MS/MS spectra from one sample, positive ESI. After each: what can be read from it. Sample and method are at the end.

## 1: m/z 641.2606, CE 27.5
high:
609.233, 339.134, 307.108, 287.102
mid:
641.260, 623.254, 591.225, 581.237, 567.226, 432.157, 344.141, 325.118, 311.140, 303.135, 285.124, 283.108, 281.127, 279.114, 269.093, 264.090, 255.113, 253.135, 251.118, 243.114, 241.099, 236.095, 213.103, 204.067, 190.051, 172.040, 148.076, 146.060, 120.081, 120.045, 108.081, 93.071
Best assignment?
C35H37N4O8+; most likely C35H36N4O8 as [M+H]+. No structure assigned. (p = 0.81).
Possible structures for C35H36N4O8 [M+H]+ (probability): C=CC1=C(C)C(C=c2[nH]c(=C3c4[nH]c(Cc5[nH]c(C=O)c(C)c5CCO)c(C)c4C(=O)C3C(=O)OC)c(CCC(=O)O)c2C)=NC1=O 0.10 | C=CC1=C(C)C(=CC2=NC(=C3c4[nH]c(Cc5[nH]c(C=O)c(C=O)c5CC)c(C)c4C(=O)C3C(=O)OC)C(CCC(=O)O)C2C)NC1=O 0.03 | other 0.87
Peak formulas, by exact mass: 641.260 C35H37N4O8+ (precursor) | 591.225 C34H31N4O6+ | 567.226 C32H31N4O6+ | 432.157 C24H22N3O5+ | 344.141 C21H18N3O2+ | 311.140 C18H19N2O3+ | 307.108 C18H15N2O3+ | 303.135 C16H19N2O4+ | 285.124 C16H17N2O3+ | 283.108 C16H15N2O3+ | 281.127 C14H19NO5+• | 279.114 C17H15N2O2+ | 269.093 C15H13N2O3+ | 255.113 C15H15N2O2+ | 251.118 C16H15N2O+ | 243.114 C14H15N2O2+ | 241.099 C14H13N2O2+ | 213.103 C13H13N2O+ | 204.067 C11H10NO3+ | 190.051 C10H8NO3+ | 172.040 C10H6NO2+ | 148.076 C9H10NO+ | 146.060 C9H8NO+ | 120.081 C8H10N+ | 120.045 C7H6NO+ | 108.081 C7H10N+ | 93.071 C7H9+

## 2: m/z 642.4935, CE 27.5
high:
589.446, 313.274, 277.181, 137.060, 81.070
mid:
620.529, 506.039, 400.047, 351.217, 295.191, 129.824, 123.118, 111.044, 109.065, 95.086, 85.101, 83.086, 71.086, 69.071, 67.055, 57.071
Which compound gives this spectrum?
C36H68NO8+; most likely C36H64O8 as [M+NH4]+. No structure assigned. (p = 0.89).
Peak formulas, by exact mass: 351.217 C20H31O5+ | 313.274 C19H37O3+ | 295.191 C17H27O4+ | 277.181 C17H25O3+ | 137.060 C8H9O2+ | 123.118 C9H15+ | 111.044 C6H7O2+ | 109.065 C7H9O+ | 95.086 C7H11+ | 85.101 C6H13+ | 83.086 C6H11+ | 81.070 C6H9+ | 71.086 C5H11+ | 69.071 C5H9+ | 67.055 C5H7+ | 57.071 C4H9+

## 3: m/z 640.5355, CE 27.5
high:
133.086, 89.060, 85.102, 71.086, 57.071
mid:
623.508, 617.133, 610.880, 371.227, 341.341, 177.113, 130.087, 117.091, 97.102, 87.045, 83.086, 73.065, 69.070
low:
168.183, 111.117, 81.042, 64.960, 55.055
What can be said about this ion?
Tentatively CCCCCCCCCCCCCCCCCCOCCOCCOCCOCCOCCOCCOCCOCCO or a related isomer (C34H70O9, [M+NH4]+). (p = 0.61).
Possible structures for C34H70O9 [M+NH4]+ (probability): CCCCCCCCCCCCCCCCCCOCCOCCOCCOCCOCCOCCOCCOCCO 0.61 | other 0.39
Peak formulas, by exact mass: 117.091 C6H13O2+ | 111.117 C8H15+ | 97.102 C7H13+ | 87.045 C4H7O2+ | 85.102 C6H13+ | 83.086 C6H11+ | 73.065 C4H9O+ | 71.086 C5H11+ | 69.070 C5H9+ | 57.071 C4H9+ | 55.055 C4H7+

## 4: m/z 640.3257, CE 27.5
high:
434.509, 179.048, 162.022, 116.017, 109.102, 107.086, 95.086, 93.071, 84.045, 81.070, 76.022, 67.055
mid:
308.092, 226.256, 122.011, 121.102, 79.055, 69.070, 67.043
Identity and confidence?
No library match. Candidate ion formulas, none certain: C31H50N3O9S+ (score 0.15, explains 88%). Small ions: 121.102 C9H13+, 109.102 C8H13+, 107.086 C8H11+, 95.086 C7H11+, 93.071 C7H9+, 84.045 C4H6NO+, 81.070 C6H9+, 79.055 C6H7+, 69.070 C5H9+, 67.055 C5H7+.

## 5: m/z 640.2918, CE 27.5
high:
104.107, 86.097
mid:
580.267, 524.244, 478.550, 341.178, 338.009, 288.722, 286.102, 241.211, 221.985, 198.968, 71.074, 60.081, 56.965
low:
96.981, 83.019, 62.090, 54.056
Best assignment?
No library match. No formula scored well. Small ions: 104.107 C5H14NO+, 86.097 C5H12N+, 60.081 C3H10N+.

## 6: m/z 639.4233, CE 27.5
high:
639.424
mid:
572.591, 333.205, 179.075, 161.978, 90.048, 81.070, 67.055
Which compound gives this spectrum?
Tentative composition C37H60NaO7+. (p = 0.68).
Peak formulas, by exact mass: 639.424 C37H60NaO7+ (precursor) | 333.205 C18H30NaO4+ | 81.070 C6H9+ | 67.055 C5H7+

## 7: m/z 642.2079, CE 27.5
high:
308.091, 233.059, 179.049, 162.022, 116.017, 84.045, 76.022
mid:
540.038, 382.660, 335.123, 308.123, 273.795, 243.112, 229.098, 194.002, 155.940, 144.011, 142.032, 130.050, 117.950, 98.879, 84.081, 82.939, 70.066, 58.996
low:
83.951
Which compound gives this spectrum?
Tentative composition C26H36N5O12S+. Class: Carboxylic acids and derivatives. (p = 0.62).
Peak formulas, by exact mass: 243.112 C6H19N4O4S+ | 194.002 C7H4N3O2S+ | 179.049 C5H11N2O3S+ | 162.022 C5H8NO3S+ | 144.011 C5H6NO2S+ | 142.032 C6H8NOS+ | 130.050 C5H8NO3+ | 116.017 C4H6NOS+ | 84.081 C5H10N+ | 84.045 C4H6NO+ | 76.022 C2H6NS+ | 70.066 C4H8N+ | 58.996 C2H3S+

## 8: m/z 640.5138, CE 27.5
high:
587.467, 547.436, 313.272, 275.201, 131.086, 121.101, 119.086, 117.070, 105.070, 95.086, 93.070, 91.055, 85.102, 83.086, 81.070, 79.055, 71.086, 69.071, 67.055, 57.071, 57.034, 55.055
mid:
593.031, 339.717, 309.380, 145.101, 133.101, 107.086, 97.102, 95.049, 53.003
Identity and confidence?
Tentative composition C37H70NO7+. (p = 0.76).
Peak formulas, by exact mass: 587.467 C37H63O5+ | 547.436 C34H59O5+ | 275.201 C18H27O2+ | 145.101 C11H13+ | 133.101 C10H13+ | 131.086 C10H11+ | 121.101 C9H13+ | 119.086 C9H11+ | 117.070 C9H9+ | 107.086 C8H11+ | 105.070 C8H9+ | 97.102 C7H13+ | 95.086 C7H11+ | 95.049 C6H7O+ | 93.070 C7H9+ | 91.055 C7H7+ | 85.102 C6H13+ | 83.086 C6H11+ | 81.070 C6H9+ | 79.055 C6H7+ | 71.086 C5H11+ | 69.071 C5H9+ | 67.055 C5H7+ | 57.071 C4H9+ | 57.034 C3H5O+ | 55.055 C4H7+ | 53.003 C3HO+

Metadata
Source given for the study: Marchantia polymorpha
Acquired on: Q Exactive
Title: Reference metabolome of Marchantia polymorpha, several tissues, redundant spectra removed
